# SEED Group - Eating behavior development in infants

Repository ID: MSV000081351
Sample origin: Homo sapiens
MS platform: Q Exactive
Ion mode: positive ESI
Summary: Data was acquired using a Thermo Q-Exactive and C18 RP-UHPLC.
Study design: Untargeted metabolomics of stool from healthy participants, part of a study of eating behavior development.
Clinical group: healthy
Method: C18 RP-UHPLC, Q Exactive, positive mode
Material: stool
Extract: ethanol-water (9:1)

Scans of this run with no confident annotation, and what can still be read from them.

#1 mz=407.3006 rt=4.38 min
67.055/26 <C5H7+>,81.070/48 <C6H9+>,95.085/46 <C7H11+>,109.101/26 <C8H13+>,123.117/19 <C9H15+>,137.132/14 <C10H17+>,147.117/13 <C11H15+>,261.221/16 <C18H29O+ (C3H14O6 lost)>,279.231/100 <C18H31O2+ (C3H12O5 lost)>,297.242/12 <C18H33O3+ (C3H10O4 lost)>
Call: Likely formula C21H42O7 ([M+H]+, ion C21H43O7+). Likely class: Fatty Acyls. Estimated probability 0.76.

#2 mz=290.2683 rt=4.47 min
70.065/4 <C4H8N+>,71.049/4 <C4H7O+>,88.076/12 <C4H10NO+>,95.085/4 <C7H11+ (C9H25NO3 lost)>,102.091/8 <C5H12NO+ (C11H24O2 lost)>,135.117/8 <C10H15+ (C6H21NO3 lost)>,153.127/6 <C10H17O+ (C6H19NO2 lost)>,228.232/53 <C14H30NO+ (C2H6O2 lost)>,272.258/4 <C16H34NO2+ (H2O lost)>,290.268/100 <precursor>
Call: Likely 2-[decyl-[2-(2-hydroxyethoxy)ethyl]amino]ethanol, CCCCCCCCCCN(CCO)CCOCCO or a close isomer (C16H35NO3, [M+H]+). Estimated probability 0.73.
Candidates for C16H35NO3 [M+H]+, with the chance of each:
2-[decyl-[2-(2-hydroxyethoxy)ethyl]amino]ethanol, CCCCCCCCCCN(CCO)CCOCCO 73%
not listed 27%

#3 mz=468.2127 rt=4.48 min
83.086/18 <C6H11+>,126.091/21 <C7H12NO+>,143.107/40 <C8H15O2+>,180.102/21 <C10H14NO2+>,287.139/26 <C16H19N2O3+ (C9H11NO3 lost)>,296.128/22 <C18H18NO3+ (C7H12N2O3 lost)>,299.139/20 <C17H19N2O3+ (C8H11NO3 lost)>,343.130/24 <C18H19N2O5+ (C7H11NO lost)>,408.192/41 <C23H26N3O4+ (C2H4O2 lost)>,468.211/100 <precursor>
Call: Tentative composition C25H30N3O6+. Estimated probability 0.82.

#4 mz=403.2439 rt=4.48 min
72.081/36 <C4H10N+>,118.086/6 <C5H12NO2+>,144.102/100 <C7H14NO2+>,172.097/20 <C8H14NO3+>,186.149/14 <C10H20NO2+>,232.154/5 <C11H22NO4+ (C8H13NO3 lost)>,357.239/5 <C18H33N2O5+ (CH2O2 lost)>
Call: Tentative composition C19H35N2O7+. Estimated probability 0.60.

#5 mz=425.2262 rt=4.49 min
83.086/22 <C6H11+>,85.029/22 <C4H5O2+>,99.044/40 <C5H7O2+>,126.091/30 <C7H12NO+>,141.055/22 <C7H9O3+>,155.070/43 <C8H11O3+>,181.056/24,212.089/27 <C8H15NNaO4+>,326.157/89 <C14H25NNaO6+ (C5H9NO lost)>,425.225/100 <precursor>
Call: Likely formula C19H34N2O7 ([M+Na]+, ion C19H34N2NaO7+). This scan alone may not settle the call. Estimated probability 0.71.

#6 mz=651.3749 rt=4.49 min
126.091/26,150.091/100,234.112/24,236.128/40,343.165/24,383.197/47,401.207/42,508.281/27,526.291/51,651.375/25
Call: Tentative composition C33H56NaO11+. This scan alone may not settle the call. Some main peaks are unassigned, so the spectrum may be mixed.

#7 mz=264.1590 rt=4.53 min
56.965/13,71.086/9 <C5H11+ (C10H11NO3 lost)>,120.081/100 <C8H10N+ (C7H12O3 lost)>,166.086/65 <C9H12NO2+ (C6H10O lost)>,199.064/17,214.111/14,217.075/15,223.117/28,232.122/29,241.128/9
Call: [M+H]+ of C15H21NO3; a weak lead is Phe-C6:0, CCCCCC(=O)NC(Cc1ccccc1)C(=O)O or something close to it. Estimated probability 0.58.
Candidates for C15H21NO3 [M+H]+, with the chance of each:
2-(4-methylpentanoylamino)-3-phenylpropanoic acid, CC(C)CCC(=O)NC(Cc1ccccc1)C(=O)O 20%
Phe-C6:0, CCCCCC(=O)NC(Cc1ccccc1)C(=O)O 18%
not listed 62%

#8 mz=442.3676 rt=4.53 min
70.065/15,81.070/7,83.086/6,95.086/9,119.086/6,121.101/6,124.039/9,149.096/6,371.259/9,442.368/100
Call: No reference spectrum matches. Formula: undetermined. Small ions: 121.101 C9H13+, 119.086 C9H11+, 95.086 C7H11+, 83.086 C6H11+, 81.070 C6H9+, 70.065 C4H8N+.
